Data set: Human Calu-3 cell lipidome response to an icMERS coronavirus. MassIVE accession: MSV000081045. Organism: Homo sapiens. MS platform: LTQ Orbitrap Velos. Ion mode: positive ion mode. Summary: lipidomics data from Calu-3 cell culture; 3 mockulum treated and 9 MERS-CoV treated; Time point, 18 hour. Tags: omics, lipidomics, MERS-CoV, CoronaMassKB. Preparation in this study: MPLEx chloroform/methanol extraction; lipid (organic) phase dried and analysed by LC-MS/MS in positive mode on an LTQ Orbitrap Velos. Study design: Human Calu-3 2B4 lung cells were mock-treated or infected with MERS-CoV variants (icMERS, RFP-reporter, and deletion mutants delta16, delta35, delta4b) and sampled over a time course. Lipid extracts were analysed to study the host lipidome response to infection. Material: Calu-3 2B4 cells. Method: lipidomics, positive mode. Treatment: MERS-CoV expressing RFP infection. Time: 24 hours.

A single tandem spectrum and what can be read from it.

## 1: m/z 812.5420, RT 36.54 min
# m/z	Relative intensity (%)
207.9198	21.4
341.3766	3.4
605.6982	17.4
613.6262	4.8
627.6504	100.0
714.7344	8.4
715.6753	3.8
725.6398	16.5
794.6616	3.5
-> Ion formula probably C44H79NO10P+. Much of the strong signal is not assigned to this ion.
